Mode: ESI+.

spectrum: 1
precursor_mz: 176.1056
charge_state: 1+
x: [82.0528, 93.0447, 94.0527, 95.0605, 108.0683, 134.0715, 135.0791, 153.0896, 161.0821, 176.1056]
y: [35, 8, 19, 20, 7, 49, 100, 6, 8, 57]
Small ions: 134.0715 C7H8N3+. Observed at 7.2 min.

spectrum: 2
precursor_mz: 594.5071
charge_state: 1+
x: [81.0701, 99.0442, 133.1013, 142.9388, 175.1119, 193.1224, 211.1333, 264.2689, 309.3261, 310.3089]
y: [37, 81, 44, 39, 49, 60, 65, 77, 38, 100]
Ion formula probably C36H68NO5+. A better scan would help confirm this. Confidence 0.51. Observed at 7.1 min.
Peak assignments: m/z 81.0701 C6H9+; m/z 99.0442 C5H7O2+; m/z 175.1119 C12H15O+; m/z 193.1224 C12H17O2+; m/z 211.1333 C12H19O3+; m/z 264.2689 C18H34N+

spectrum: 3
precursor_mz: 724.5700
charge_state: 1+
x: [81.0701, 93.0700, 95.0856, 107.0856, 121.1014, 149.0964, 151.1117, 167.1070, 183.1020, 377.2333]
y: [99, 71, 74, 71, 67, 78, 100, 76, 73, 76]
Candidate ion formulas, none certain: C42H78NO8+ (100% of fragment height). If right, neutral C42H77NO8, [M+H]+. Under C42H78NO8+: fragment formulas: 377.2333 C22H33O5+, 183.1020 C10H15O3+, 167.1070 C10H15O2+, 151.1117 C10H15O+, 149.0964 C10H13O+, 107.0856 C8H11+, 95.0856 C7H11+, 93.0700 C7H9+, 81.0701 C6H9+. Observed at 7.0 min.

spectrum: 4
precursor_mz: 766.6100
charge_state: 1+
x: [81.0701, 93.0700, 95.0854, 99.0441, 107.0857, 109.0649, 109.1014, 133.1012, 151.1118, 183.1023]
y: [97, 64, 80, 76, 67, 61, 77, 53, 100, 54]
Ion formula probably C45H85NO6P+. Another ion of the same compound would help confirm this. Confidence 0.59. Observed at 7.1 min.
Peak assignments: m/z 81.0701 C6H9+; m/z 93.0700 C7H9+; m/z 95.0854 C7H11+; m/z 99.0441 C5H7O2+; m/z 107.0857 C8H11+; m/z 109.0649 C7H9O+; m/z 109.1014 C8H13+; m/z 151.1118 C10H15O+; m/z 183.1023 C10H15O3+

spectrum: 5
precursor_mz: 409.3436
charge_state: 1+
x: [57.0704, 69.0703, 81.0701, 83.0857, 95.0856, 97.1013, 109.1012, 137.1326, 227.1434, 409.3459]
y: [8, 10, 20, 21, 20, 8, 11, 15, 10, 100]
C27H46NaO+; most likely C27H46O as [M+Na]+. No structure assigned. Another ion of the same compound would help confirm this. Confidence 0.78. Observed at 7.1 min.
Peak assignments: m/z 57.0704 C4H9+; m/z 69.0703 C5H9+; m/z 81.0701 C6H9+; m/z 83.0857 C6H11+; m/z 95.0856 C7H11+; m/z 97.1013 C7H13+; m/z 109.1012 C8H13+; m/z 137.1326 C10H17+; m/z 409.3459 C27H46NaO+ (precursor)

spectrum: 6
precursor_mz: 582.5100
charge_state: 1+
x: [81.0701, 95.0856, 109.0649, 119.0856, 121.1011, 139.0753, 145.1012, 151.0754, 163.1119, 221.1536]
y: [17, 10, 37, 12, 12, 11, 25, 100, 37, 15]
Candidate ion formulas, none certain: C35H68NO5+ (96% of fragment height). If right, neutral C35H64O5, [M+NH4]+. Under C35H68NO5+: peaks explained: 221.1536 C14H21O2+, 163.1119 C11H15O+, 151.0754 C9H11O2+, 145.1012 C11H13+, 139.0753 C8H11O2+, 119.0856 C9H11+, 109.0649 C7H9O+, 95.0856 C7H11+, 81.0701 C6H9+. Observed at 7.1 min.

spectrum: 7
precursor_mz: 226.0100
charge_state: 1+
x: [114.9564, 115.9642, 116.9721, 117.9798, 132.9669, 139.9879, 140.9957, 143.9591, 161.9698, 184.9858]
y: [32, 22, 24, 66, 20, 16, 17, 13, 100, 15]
Reads as inorganic or metal-containing ion. Confidence 0.80. Observed at 7.2 min.

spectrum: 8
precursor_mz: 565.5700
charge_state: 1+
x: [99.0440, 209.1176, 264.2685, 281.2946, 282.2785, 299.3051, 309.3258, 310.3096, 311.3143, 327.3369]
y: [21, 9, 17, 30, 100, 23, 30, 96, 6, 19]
[M+H]+ of C36H72N2O2; probably N-[2-(hexadecanoylamino)ethyl]octadecanamide, CCCCCCCCCCCCCCCCCC(=O)NCCNC(=O)CCCCCCCCCCCCCCC or a near isomer. Confidence 0.72. Observed at 7.2 min.
Structure candidates for C36H72N2O2 [M+H]+, most likely first: N-[2-(hexadecanoylamino)ethyl]octadecanamide, CCCCCCCCCCCCCCCCCC(=O)NCCNC(=O)CCCCCCCCCCCCCCC (0.72); something else (0.28)
Peak assignments: m/z 99.0440 C5H7O2+; m/z 264.2685 C18H34N+; m/z 281.2946 C18H37N2+; m/z 282.2785 C18H36NO+; m/z 299.3051 C18H39N2O+; m/z 309.3258 C20H41N2+; m/z 310.3096 C20H40NO+; m/z 327.3369 C20H43N2O+

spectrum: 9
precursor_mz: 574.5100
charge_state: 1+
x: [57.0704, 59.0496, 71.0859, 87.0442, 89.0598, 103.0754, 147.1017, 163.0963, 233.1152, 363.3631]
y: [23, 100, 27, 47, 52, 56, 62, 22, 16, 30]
Small ions: 147.1017 C7H15O3+, 103.0754 C5H11O2+, 89.0598 C4H9O2+, 87.0442 C4H7O2+, 71.0859 C5H11+, 59.0496 C3H7O+, 57.0704 C4H9+. Often a marker: 89.0598 (polyethylene glycol unit); isomers are possible. Observed at 7.1 min.

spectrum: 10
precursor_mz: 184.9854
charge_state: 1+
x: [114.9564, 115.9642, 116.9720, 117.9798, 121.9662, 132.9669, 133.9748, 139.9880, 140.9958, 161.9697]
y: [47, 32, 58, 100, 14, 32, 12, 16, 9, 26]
Reads as inorganic or metal-containing ion. Confidence 0.80. Observed at 7.1 min.

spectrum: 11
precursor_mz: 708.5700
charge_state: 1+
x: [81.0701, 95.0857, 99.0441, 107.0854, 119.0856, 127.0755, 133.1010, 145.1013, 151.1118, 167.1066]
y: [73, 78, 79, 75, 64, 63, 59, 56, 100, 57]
Candidate ion formulas, none certain: C49H74NO2+ (100% of fragment height); C42H79NO5P+ (100% of fragment height). Small ions: 151.1118 C10H15O+, 145.1013 C11H13+, 127.0755 C7H11O2+, 119.0856 C9H11+, 107.0854 C8H11+, 99.0441 C5H7O2+, 95.0857 C7H11+, 81.0701 C6H9+. Observed at 7.1 min.

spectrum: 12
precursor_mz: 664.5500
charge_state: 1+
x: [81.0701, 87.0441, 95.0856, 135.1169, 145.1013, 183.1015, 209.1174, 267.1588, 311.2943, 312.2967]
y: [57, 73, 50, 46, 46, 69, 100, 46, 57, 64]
Ion formula probably C40H74NO6+. Confidence 0.53. Observed at 7.1 min.
Peak assignments: m/z 81.0701 C6H9+; m/z 87.0441 C4H7O2+; m/z 95.0856 C7H11+; m/z 145.1013 C11H13+; m/z 183.1015 C10H15O3+; m/z 209.1174 C12H17O3+; m/z 267.1588 C15H23O4+; m/z 311.2943 C20H39O2+

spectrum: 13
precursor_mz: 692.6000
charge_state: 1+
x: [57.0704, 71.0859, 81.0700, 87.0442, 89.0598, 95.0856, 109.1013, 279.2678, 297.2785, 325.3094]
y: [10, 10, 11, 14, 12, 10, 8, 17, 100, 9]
Candidate ion formulas, none certain: C39H82NO8+ (96% of fragment height); C46H78NO3+ (93% of fragment height). Small ions: 109.1013 C8H13+, 95.0856 C7H11+, 89.0598 C4H9O2+, 87.0442 C4H7O2+, 81.0700 C6H9+, 71.0859 C5H11+, 57.0704 C4H9+. Observed at 7.2 min.

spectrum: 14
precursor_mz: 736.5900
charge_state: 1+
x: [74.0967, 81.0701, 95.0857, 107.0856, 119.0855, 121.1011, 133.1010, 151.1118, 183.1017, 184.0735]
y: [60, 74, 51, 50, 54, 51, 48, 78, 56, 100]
Candidate ion formulas, none certain: C47H78NO5+ (100% of fragment height). Small ions: 151.1118 C10H15O+, 119.0855 C9H11+, 107.0856 C8H11+, 95.0857 C7H11+, 81.0701 C6H9+, 74.0967 C4H12N+. Observed at 7.0 min.

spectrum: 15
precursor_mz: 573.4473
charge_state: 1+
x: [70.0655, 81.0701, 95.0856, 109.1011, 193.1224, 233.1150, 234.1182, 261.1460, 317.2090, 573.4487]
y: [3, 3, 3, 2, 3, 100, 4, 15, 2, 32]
Ion formula probably C34H62NaO5+. Another ion of the same compound would help confirm this. Confidence 0.68. Observed at 7.2 min.
Peak assignments: m/z 233.1150 C12H18NaO3+; m/z 261.1460 C14H22NaO3+; m/z 573.4487 C34H62NaO5+ (precursor)

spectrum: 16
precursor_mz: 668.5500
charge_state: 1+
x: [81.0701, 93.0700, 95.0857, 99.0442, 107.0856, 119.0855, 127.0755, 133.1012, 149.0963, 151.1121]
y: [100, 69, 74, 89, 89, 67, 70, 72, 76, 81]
Small ions: 151.1121 C10H15O+, 149.0963 C10H13O+, 127.0755 C7H11O2+, 119.0855 C9H11+, 107.0856 C8H11+, 99.0442 C5H7O2+, 95.0857 C7H11+, 93.0700 C7H9+, 81.0701 C6H9+. Observed at 7.1 min.

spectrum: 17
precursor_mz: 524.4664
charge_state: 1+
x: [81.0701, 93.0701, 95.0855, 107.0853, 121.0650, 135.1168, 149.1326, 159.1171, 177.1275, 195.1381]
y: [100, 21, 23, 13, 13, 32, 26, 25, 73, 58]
Candidate ion formulas, none certain: C32H62NO4+ (96% of fragment height). Under C32H62NO4+: fragment formulas: 195.1381 C12H19O2+, 177.1275 C12H17O+, 159.1171 C12H15+, 149.1326 C11H17+, 121.0650 C8H9O+, 107.0853 C8H11+, 95.0855 C7H11+, 93.0701 C7H9+, 81.0701 C6H9+. Observed at 7.1 min.

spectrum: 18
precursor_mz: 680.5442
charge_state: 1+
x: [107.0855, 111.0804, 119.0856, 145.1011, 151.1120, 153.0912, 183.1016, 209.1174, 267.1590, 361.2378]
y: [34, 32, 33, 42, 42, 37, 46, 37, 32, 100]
Candidate ion formulas, none certain: C40H74NO7+ (100% of fragment height). If right, neutral C40H73NO7, [M+H]+. Under C40H74NO7+: fragments: 361.2378 C22H33O4+, 267.1590 C15H23O4+, 209.1174 C12H17O3+, 183.1016 C10H15O3+, 153.0912 C9H13O2+, 151.1120 C10H15O+, 145.1011 C11H13+, 119.0856 C9H11+, 111.0804 C7H11O+, 107.0855 C8H11+. Observed at 7.2 min.

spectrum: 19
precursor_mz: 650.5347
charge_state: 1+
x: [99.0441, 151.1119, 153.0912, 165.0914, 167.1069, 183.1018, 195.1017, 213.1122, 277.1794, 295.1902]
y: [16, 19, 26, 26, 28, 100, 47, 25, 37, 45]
Candidate ion formulas, none certain: C39H72NO6+ (100% of fragment height). If right, neutral C39H68O6, [M+NH4]+. Under C39H72NO6+: main product ions: 295.1902 C17H27O4+, 277.1794 C17H25O3+, 213.1122 C11H17O4+, 195.1017 C11H15O3+, 183.1018 C10H15O3+, 167.1069 C10H15O2+, 165.0914 C10H13O2+, 153.0912 C9H13O2+, 151.1119 C10H15O+, 99.0441 C5H7O2+. Observed at 7.2 min.

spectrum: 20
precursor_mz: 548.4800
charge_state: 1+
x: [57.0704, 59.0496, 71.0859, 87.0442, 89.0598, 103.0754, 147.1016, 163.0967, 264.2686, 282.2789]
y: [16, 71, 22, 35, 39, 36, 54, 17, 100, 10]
Candidate ion formulas, none certain: C31H67NO4P+ (97% of fragment height). Small ions: 147.1016 C7H15O3+, 103.0754 C5H11O2+, 89.0598 C4H9O2+, 87.0442 C4H7O2+, 71.0859 C5H11+, 59.0496 C3H7O+, 57.0704 C4H9+. Often a marker: 89.0598 (polyethylene glycol unit); isomers are possible. Observed at 7.1 min.

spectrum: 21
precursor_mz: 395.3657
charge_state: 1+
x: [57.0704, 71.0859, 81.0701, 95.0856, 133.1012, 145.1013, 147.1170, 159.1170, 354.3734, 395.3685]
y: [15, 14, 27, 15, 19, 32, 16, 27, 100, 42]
C29H47+; most likely C29H50O2 as [M+H-2H2O]+. No structure assigned. Likely class: Steroids and steroid derivatives. A better scan would help confirm this. Confidence 0.72. Observed at 7.1 min.
Peak assignments: m/z 57.0704 C4H9+; m/z 71.0859 C5H11+; m/z 81.0701 C6H9+; m/z 95.0856 C7H11+; m/z 145.1013 C11H13+; m/z 147.1170 C11H15+; m/z 159.1170 C12H15+; m/z 395.3685 C29H47+ (precursor)

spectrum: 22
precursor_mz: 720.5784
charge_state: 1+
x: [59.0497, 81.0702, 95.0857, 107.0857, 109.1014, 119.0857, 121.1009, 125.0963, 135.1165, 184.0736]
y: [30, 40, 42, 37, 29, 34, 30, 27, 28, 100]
Small ions: 119.0857 C9H11+, 109.1014 C8H13+, 107.0857 C8H11+, 95.0857 C7H11+, 81.0702 C6H9+, 59.0497 C3H7O+. Observed at 7.1 min.

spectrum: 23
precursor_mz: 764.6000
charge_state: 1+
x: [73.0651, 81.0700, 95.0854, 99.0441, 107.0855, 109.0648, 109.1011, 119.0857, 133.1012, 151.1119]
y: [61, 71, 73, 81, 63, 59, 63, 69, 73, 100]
Small ions: 151.1119 C10H15O+, 119.0857 C9H11+, 109.1011 C8H13+, 109.0648 C7H9O+, 107.0855 C8H11+, 99.0441 C5H7O2+, 95.0854 C7H11+, 81.0700 C6H9+, 73.0651 C4H9O+. Observed at 7.1 min.

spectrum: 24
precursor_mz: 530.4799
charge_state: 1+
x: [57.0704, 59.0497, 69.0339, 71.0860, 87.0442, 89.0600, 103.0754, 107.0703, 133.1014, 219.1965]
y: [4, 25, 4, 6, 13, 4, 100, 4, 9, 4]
Candidate ion formulas, none certain: C31H64NO5+ (97% of fragment height). If right, neutral C31H60O5, [M+NH4]+. Under C31H64NO5+: main product ions: 219.1965 C12H27O3+, 103.0754 C5H11O2+, 87.0442 C4H7O2+, 71.0860 C5H11+, 59.0497 C3H7O+, 57.0704 C4H9+. Observed at 7.2 min.

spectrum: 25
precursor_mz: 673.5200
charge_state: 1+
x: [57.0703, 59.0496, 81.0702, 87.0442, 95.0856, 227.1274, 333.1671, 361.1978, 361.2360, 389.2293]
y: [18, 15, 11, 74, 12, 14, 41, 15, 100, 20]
Small ions: 95.0856 C7H11+, 87.0442 C4H7O2+, 81.0702 C6H9+, 59.0496 C3H7O+, 57.0703 C4H9+. Observed at 7.2 min.

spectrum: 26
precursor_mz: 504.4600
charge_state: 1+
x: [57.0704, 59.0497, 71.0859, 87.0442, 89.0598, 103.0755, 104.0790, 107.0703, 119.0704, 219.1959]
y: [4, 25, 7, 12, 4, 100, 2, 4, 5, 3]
Candidate ion formulas, none certain: C29H62NO5+ (96% of fragment height). If right, neutral C29H58O5, [M+NH4]+. Under C29H62NO5+: fragment formulas: 119.0704 C5H11O3+, 103.0755 C5H11O2+, 87.0442 C4H7O2+, 71.0859 C5H11+, 59.0497 C3H7O+, 57.0704 C4H9+. Observed at 7.2 min.

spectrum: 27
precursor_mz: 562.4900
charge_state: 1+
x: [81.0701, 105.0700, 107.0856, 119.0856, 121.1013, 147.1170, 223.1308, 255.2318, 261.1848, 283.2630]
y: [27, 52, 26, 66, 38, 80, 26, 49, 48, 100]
Small ions: 147.1170 C11H15+, 119.0856 C9H11+, 107.0856 C8H11+, 105.0700 C8H9+, 81.0701 C6H9+. Observed at 7.1 min.

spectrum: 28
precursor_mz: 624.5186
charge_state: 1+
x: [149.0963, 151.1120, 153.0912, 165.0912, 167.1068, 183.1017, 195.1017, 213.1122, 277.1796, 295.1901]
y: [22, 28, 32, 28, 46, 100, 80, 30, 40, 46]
Ion formula probably C37H70NO6+. Confidence 0.52. Observed at 7.1 min.
Peak assignments: m/z 149.0963 C10H13O+; m/z 151.1120 C10H15O+; m/z 153.0912 C9H13O2+; m/z 165.0912 C10H13O2+; m/z 167.1068 C10H15O2+; m/z 183.1017 C10H15O3+; m/z 195.1017 C11H15O3+; m/z 213.1122 C11H17O4+; m/z 277.1796 C17H25O3+; m/z 295.1901 C17H27O4+

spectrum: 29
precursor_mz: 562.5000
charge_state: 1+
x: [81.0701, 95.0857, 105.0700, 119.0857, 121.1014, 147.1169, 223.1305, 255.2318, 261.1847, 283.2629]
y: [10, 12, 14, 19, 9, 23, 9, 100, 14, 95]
Small ions: 147.1169 C11H15+, 119.0857 C9H11+, 105.0700 C8H9+, 95.0857 C7H11+, 81.0701 C6H9+. Observed at 7.1 min.

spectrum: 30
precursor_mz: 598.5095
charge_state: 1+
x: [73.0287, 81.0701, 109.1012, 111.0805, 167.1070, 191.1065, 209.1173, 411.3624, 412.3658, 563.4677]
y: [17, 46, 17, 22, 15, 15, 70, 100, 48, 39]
Small ions: 111.0805 C7H11O+, 109.1012 C8H13+, 81.0701 C6H9+, 73.0287 C3H5O2+. Observed at 7.2 min.

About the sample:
Species: Homo sapiens
Acquired on: Q Exactive
Method: C18 positive ESI, Q Exactive
Clinical group: healthy
Extract: ethanol-water (9:1)
Material: oral cavity
Project: Amerindians UrbanizationGradient
Repository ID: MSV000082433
